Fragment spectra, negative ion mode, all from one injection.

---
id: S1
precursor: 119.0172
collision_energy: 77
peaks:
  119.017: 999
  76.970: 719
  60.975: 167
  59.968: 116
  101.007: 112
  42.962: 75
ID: Tentative composition C4H7O2S-. It comes off at 10.4 min.
Peaks: 60.975 = CHOS-; 76.970 = CHO2S-; 101.007 = C4H5OS-; 119.017 = C4H7O2S- precursor

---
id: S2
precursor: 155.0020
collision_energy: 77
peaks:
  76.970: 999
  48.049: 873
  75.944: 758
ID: Tentative composition C3H7O5S-. It comes off at 10.4 min.

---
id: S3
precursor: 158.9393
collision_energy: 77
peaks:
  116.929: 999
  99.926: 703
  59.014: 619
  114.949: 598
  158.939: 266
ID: Reads as inorganic or metal-containing ion. It comes off at 10.4 min.

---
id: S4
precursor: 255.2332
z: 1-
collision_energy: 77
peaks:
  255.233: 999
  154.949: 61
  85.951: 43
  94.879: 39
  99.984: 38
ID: Ion formula C16H31O2-; adduct and structure open. It comes off at 10.4 min.

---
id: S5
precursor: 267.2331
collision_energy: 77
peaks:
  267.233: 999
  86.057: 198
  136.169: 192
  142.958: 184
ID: Tentative composition C17H31O2-. It comes off at 10.4 min.

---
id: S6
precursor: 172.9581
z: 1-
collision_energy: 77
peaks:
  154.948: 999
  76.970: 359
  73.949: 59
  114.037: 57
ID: Ion formula C2H5O5S2-; adduct and structure open. A better scan would help confirm this. It comes off at 10.4 min.
Peaks: 76.970 = CHO2S-; 154.948 = C2H3O4S2-

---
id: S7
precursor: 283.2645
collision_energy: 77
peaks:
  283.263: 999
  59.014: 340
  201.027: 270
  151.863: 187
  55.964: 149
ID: C18H35O2-; most likely C18H36O2 as [M-H]-. No structure assigned. It comes off at 10.4 min.

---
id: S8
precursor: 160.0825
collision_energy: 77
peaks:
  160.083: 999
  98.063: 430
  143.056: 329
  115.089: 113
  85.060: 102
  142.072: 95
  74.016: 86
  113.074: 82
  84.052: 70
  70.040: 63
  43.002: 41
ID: Neutral losses: NH3 to 143.056, H2O to 142.072. No confident formula. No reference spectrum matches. It comes off at 10.4 min.

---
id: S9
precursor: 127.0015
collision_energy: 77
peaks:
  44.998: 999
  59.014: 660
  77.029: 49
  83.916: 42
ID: Likely salt cluster ion: C3H4O4Na-. It comes off at 10.4 min.

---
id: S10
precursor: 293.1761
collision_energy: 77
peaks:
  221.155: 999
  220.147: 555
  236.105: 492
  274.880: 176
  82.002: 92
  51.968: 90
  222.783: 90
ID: Candidate ion formulas, none certain: C17H25O4- 0.85. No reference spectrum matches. It comes off at 10.4 min.

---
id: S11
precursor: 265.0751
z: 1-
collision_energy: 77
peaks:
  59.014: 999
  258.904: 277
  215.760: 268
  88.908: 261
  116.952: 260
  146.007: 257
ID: Tentative composition C10H17O6S-. A better scan would help confirm this. Much of the strong signal is not assigned to this ion. It comes off at 10.4 min.

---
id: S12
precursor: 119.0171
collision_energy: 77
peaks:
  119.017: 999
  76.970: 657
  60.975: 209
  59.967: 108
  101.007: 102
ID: Tentative composition C4H7O2S-. It comes off at 10.4 min.
Peaks: 60.975 = CHOS-; 76.970 = CHO2S-; 101.007 = C4H5OS-; 119.017 = C4H7O2S- precursor

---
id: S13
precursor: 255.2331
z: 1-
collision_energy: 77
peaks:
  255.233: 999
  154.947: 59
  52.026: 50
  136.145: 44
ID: Ion formula C16H31O2-; adduct and structure open. It comes off at 10.4 min.

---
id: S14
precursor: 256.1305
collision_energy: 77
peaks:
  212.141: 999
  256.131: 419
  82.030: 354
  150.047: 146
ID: C11H18N3O4-; most likely C11H19N3O4 as [M-H]-. No structure assigned. It comes off at 10.4 min.
Structure candidates for C11H19N3O4 [M-H]-, most likely first: 0.13 PyroGlu-Lys, NCCCCC(NC(=O)C1CCC(=O)N1)C(=O)O; 0.87 other
Peaks: 82.030 = C4H4NO-; 212.141 = C10H18N3O2-; 256.131 = C11H18N3O4- precursor

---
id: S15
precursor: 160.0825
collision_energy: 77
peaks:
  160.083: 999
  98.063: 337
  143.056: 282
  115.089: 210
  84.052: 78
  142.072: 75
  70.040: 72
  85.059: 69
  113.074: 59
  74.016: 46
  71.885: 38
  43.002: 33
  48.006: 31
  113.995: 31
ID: Neutral losses: NH3 to 143.056, H2O to 142.072. No confident formula. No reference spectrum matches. It comes off at 10.4 min.

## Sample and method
Mass spectrometer: Thermo Orbitrap Exploris 240
Preparation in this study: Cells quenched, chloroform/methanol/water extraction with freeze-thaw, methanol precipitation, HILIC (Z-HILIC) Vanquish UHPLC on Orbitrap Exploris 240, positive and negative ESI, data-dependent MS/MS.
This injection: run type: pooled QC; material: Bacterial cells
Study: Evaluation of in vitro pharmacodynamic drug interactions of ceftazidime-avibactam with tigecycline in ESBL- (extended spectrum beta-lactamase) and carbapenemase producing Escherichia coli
